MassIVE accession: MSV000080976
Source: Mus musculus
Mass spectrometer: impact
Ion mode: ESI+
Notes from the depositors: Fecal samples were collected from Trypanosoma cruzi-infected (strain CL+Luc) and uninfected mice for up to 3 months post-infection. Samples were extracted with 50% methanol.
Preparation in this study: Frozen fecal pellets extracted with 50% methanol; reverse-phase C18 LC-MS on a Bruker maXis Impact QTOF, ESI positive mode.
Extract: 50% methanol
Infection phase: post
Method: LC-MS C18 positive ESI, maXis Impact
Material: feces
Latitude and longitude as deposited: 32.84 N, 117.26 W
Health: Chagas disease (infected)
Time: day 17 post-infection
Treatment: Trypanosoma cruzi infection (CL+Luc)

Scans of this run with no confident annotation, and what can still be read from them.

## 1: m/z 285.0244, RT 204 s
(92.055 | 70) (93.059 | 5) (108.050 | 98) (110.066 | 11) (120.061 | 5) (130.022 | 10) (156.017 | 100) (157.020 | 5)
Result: [M+H]+ of C10H9ClN4O2S, probably Sulfachloropyridazine, Nc1ccc(S(=O)(=O)Nc2ccc(Cl)nn2)cc1. Some main peaks are unassigned, so the spectrum may be mixed.

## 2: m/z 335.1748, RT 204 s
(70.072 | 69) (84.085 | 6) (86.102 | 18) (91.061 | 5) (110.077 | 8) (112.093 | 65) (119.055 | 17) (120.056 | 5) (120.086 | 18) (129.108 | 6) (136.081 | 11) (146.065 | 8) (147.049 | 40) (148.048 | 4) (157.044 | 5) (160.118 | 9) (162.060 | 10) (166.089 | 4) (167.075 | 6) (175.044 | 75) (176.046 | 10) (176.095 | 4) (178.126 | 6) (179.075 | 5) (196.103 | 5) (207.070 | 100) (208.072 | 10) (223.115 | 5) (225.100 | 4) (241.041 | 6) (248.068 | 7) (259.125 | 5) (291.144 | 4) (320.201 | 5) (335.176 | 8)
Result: Best ion formula, uncertain: C16H23N4O4+. This scan alone may not settle the call. Some main peaks are unassigned, so the spectrum may be mixed.

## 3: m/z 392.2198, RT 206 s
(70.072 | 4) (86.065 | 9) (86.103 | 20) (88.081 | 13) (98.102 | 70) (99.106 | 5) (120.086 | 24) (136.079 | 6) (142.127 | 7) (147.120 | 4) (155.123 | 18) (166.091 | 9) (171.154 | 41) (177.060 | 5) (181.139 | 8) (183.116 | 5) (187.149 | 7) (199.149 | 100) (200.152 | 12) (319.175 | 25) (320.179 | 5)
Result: Best ion formula, uncertain: C20H30N3O5+. This scan alone may not settle the call.

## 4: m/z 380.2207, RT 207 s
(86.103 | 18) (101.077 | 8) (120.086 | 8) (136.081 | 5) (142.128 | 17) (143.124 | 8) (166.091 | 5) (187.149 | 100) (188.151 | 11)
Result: Likely formula C19H29N3O5 ([M+H]+, ion C19H30N3O5+). Estimated probability 0.92.
Peak assignments: m/z 187.149 C14H19+
Ranked candidates for C19H29N3O5 [M+H]+: Thr-Leu-Phe, CC(C)CC(NC(=O)C(N)C(C)O)C(=O)NC(Cc1ccccc1)C(=O)O, p=12%; Thr-Ile-Phe, CCC(C)C(NC(=O)C(N)C(C)O)C(=O)NC(Cc1ccccc1)C(=O)O, p=11%; something else, p=77%

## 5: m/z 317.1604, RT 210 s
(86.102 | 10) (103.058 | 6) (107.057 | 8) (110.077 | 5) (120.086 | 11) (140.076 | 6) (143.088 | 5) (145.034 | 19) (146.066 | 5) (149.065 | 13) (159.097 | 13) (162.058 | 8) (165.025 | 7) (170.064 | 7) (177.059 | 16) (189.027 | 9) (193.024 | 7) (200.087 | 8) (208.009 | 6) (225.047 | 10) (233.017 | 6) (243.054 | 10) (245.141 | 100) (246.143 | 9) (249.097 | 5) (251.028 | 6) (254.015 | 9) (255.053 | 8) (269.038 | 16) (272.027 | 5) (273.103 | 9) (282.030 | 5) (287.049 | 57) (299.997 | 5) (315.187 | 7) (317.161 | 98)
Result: Best ion formula, uncertain: C14H22N4NaO3+.

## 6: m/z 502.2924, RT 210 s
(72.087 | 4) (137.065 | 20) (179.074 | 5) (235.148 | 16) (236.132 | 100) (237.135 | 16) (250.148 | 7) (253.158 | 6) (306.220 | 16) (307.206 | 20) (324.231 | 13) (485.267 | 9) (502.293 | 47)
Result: Best ion formula, uncertain: C27H40N3O6+. Estimated probability 0.60.
Peak assignments: m/z 235.148 C18H19+; m/z 306.220 C17H28N3O2+; m/z 324.231 C17H30N3O3+; m/z 485.267 C27H37N2O6+ loss of NH3; m/z 502.293 precursor
Ranked candidates for C27H39N3O6 [M+H]+: COc1cc(CCC(=O)NCCCN(CCCCN)C(=O)CCc2ccc(O)c(OC)c2)ccc1O (in silico), p=9%; COc1cc(CCC(=O)NCCCCNCCCNC(=O)CCc2ccc(O)c(OC)c2)ccc1O (in silico), p=4%; something else, p=87%

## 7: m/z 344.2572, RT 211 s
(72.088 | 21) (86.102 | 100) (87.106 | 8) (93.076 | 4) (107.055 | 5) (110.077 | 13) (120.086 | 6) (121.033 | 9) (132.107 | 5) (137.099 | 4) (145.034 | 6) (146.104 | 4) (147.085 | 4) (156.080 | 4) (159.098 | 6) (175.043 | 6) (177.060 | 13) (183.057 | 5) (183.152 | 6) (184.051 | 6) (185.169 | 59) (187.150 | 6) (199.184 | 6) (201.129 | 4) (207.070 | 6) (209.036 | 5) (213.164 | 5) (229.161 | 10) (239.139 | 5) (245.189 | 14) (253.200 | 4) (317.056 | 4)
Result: Likely formula C17H33N3O4 ([M+H]+, ion C17H34N3O4+). Some main peaks are unassigned, so the spectrum may be mixed.

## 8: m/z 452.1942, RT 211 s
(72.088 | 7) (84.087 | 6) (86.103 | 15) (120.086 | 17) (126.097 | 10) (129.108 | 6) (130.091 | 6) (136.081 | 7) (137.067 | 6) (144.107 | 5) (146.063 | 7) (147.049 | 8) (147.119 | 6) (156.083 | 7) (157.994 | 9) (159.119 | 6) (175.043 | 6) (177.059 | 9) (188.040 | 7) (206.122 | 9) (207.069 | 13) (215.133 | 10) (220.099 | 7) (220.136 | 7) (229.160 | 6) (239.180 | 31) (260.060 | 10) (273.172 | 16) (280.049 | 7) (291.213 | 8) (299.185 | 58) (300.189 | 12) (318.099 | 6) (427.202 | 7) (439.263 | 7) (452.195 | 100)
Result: Low-mass fragments fit 159.119 C12H15+, 156.083 C11H10N+. No confident formula. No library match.

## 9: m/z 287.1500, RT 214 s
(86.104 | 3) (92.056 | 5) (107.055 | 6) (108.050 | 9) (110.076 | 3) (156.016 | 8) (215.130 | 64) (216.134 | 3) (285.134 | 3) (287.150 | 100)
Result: Likely formula C12H24O6 ([M+Na]+, ion C12H24NaO6+). Likely class: Carboxylic acids and derivatives. This scan alone may not settle the call. Estimated probability 0.83.
Peak assignments: m/z 215.130 C11H19O4+ loss of CH5NaO2; m/z 287.150 precursor
Ranked candidates for C12H24O6 [M+Na]+: 3-[2-[2-(2-propoxyethoxy)ethoxy]ethoxy]propanoic acid, CCCOCCOCCOCCOCCC(=O)O, p=39%; something else, p=61%

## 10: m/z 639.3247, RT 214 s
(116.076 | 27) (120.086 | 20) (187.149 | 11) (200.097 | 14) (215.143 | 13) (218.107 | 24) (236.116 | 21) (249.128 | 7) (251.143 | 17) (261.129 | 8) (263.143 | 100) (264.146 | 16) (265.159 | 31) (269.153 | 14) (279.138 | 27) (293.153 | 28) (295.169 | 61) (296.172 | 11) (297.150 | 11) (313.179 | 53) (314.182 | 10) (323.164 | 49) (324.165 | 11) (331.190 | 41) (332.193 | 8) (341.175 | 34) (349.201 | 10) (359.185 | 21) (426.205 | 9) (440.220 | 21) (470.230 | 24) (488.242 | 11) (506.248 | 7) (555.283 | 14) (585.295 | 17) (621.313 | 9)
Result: Best ion formula, uncertain: C30H47N4O11+. Estimated probability 0.64.
Peak assignments: m/z 187.149 C14H19+; m/z 249.128 C18H17O+; m/z 251.143 C18H19O+; m/z 261.129 C19H17O+; m/z 265.159 C19H21O+; m/z 297.150 C19H21O3+; m/z 488.242 C25H34N3O7+; m/z 585.295 C30H41N4O8+ loss of 3 H2O; m/z 621.313 C30H45N4O10+ loss of H2O
Ranked candidates for C30H46N4O11 [M+H]+: CC(C)CC(NC(=O)C(NCC(=O)C(O)C(O)C(O)CO)C(C)O)C(=O)NC(Cc1ccccc1)C(=O)N1CCCC1C(=O)O (in silico), p=14%; something else, p=86%

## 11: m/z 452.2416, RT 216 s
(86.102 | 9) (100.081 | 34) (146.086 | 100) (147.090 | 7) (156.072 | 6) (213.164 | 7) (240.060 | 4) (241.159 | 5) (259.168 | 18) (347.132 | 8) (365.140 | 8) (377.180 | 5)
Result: Likely formula C22H33N3O7 ([M+H]+, ion C22H34N3O7+). Likely class: Carboxylic acids and derivatives. Estimated probability 0.83.
Peak assignments: m/z 213.164 C16H21+; m/z 259.168 C12H23N2O4+

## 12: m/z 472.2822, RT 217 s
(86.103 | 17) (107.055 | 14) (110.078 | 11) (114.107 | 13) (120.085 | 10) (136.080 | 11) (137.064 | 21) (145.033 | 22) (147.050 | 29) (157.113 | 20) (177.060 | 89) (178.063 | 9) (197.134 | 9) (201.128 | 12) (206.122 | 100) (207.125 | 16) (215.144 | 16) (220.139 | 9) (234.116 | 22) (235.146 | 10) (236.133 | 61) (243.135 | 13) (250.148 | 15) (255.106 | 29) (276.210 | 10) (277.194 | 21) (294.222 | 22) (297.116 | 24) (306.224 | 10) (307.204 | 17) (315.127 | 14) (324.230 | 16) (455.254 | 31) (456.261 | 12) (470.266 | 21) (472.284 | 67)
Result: Best ion formula, uncertain: C26H38N3O5+. This scan alone may not settle the call. Estimated probability 0.67.
Peak assignments: m/z 197.134 C15H17+; m/z 201.128 C14H17O+; m/z 215.144 C15H19O+; m/z 235.146 C13H19N2O2+; m/z 243.135 C11H19N2O4+; m/z 297.116 C18H17O4+; m/z 306.224 C22H28N+; m/z 307.204 C17H27N2O3+; m/z 315.127 C18H19O5+; m/z 324.230 C17H30N3O3+; m/z 455.254 C26H35N2O5+ loss of NH3; m/z 472.284 precursor
Ranked candidates for C26H37N3O5 [M+H]+: COc1cc(CCC(=O)NCCCCNCCCNC(=O)CCc2ccc(O)cc2)ccc1O (in silico), p=11%; something else, p=89%

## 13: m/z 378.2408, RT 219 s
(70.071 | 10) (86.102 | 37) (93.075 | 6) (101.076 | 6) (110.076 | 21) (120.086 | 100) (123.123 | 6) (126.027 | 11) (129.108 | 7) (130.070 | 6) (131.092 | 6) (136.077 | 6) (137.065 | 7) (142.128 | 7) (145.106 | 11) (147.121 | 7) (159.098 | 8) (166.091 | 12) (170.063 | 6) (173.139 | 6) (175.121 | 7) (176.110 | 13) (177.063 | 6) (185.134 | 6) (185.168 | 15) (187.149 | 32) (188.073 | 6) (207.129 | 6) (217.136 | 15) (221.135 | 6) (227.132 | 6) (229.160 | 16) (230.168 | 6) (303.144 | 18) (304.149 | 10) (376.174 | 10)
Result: Best ion formula, uncertain: C20H32N3O4+. This scan alone may not settle the call. Some main peaks are unassigned, so the spectrum may be mixed.

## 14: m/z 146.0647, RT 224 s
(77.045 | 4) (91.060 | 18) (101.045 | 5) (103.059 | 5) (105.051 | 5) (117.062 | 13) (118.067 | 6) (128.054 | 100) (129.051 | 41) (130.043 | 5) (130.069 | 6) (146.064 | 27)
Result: Best ion formula, uncertain: C6H12NOS+. This scan alone may not settle the call. Estimated probability 0.62.
Peak assignments: m/z 103.059 C5H11S+ loss of HNCO; m/z 128.054 C6H10NS+ loss of H2O; m/z 146.064 precursor

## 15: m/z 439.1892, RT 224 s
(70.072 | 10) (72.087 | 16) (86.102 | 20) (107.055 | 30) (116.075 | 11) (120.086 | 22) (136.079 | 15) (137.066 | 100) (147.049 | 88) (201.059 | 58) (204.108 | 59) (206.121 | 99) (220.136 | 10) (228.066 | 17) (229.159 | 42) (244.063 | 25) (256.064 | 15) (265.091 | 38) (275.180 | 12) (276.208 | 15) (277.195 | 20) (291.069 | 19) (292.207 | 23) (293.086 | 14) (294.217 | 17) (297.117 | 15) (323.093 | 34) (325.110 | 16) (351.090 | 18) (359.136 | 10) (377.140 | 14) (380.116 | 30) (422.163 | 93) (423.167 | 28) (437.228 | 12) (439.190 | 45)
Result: Best ion formula, uncertain: C24H27N2O6+. This scan alone may not settle the call.

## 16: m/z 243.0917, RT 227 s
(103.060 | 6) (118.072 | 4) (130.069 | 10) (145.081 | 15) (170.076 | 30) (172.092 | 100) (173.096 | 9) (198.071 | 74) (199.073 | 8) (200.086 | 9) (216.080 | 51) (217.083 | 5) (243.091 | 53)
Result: [M+H]+ of C12H10N4O2, probably lumichrome, Cc1cc2nc3[nH]c(=O)[nH]c(=O)c3nc2cc1C. Some main peaks are unassigned, so the spectrum may be mixed.
